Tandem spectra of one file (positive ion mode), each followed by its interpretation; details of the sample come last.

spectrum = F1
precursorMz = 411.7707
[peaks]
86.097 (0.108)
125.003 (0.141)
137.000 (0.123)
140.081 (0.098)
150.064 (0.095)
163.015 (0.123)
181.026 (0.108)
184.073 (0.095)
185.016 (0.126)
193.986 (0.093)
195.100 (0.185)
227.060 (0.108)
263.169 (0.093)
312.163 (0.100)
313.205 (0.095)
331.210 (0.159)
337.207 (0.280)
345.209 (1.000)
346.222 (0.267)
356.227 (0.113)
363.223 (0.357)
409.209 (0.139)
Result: Fragments with one fitting formula: 86.097 C5H12N+. Observed at 10.6 min.

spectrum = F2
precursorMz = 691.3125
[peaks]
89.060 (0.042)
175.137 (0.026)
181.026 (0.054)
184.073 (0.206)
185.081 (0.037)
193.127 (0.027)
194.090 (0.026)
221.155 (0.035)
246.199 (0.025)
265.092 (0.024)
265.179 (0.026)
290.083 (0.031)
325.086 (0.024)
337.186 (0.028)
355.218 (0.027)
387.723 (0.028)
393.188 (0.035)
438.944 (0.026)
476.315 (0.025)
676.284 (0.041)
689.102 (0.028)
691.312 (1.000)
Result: Fragments with one fitting formula: 89.060 C4H9O2+. Often a marker: 89.060 (polyethylene glycol unit); isomers are possible. Observed at 10.7 min.

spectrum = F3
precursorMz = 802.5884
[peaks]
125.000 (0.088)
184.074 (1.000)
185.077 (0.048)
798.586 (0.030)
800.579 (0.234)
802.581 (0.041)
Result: Tentative composition C44H83NO9P+. The selected precursor is its M+2 isotope peak. (p = 0.52). Observed at 10.7 min.

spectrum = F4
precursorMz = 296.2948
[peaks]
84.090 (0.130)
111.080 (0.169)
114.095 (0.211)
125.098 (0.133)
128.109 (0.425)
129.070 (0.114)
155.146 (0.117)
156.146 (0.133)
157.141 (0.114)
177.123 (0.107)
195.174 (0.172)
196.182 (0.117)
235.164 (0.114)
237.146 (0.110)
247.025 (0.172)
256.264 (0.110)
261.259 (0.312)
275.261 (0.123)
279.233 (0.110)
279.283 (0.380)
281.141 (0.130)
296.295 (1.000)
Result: Tentative composition C19H38NO+. Much of the strong signal is not assigned to this ion. Observed at 10.7 min.

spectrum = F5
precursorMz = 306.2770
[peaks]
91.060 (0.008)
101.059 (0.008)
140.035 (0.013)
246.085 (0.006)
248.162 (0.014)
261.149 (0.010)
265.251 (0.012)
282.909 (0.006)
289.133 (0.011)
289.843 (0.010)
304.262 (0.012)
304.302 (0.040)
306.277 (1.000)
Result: Tentative composition C18H37NNaO+. This ion alone may not settle the call. Observed at 11.0 min.

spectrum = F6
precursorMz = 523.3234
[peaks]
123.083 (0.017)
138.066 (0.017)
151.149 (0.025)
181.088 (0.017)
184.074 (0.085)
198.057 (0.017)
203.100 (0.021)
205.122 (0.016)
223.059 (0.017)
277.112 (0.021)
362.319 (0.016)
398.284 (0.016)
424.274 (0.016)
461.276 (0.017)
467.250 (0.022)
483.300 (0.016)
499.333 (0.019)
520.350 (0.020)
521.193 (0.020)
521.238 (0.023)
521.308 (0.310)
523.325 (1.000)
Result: Tentative composition C27H48NaO8+. This ion alone may not settle the call. Observed at 11.1 min.

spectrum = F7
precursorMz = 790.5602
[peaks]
125.001 (0.051) C2H6O4P+
184.074 (1.000) C5H15NO4P+
185.077 (0.119)
786.596 (0.150)
787.597 (0.079)
790.561 (0.140) C42H81NO10P+ precursor
Result: Tentative composition C42H81NO10P+. This spectrum alone may not be enough to confirm it. (p = 0.59). Observed at 11.1 min.

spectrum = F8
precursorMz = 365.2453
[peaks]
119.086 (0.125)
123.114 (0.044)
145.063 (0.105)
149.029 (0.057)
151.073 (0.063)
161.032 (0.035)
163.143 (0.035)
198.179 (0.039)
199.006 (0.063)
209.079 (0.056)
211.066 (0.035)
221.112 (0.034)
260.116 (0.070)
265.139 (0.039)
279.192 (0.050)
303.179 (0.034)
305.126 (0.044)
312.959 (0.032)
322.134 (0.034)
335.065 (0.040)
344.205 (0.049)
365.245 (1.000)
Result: Tentative composition C23H34NaO2+. This ion alone may not settle the call. Observed at 11.4 min.

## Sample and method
Organism or sample type: Mus musculus
Instrument: maXis 4G
Material: peripheral blood plasma
Extract: methanol
Dose: undiluted
Setting: specific-pathogen-free
Study: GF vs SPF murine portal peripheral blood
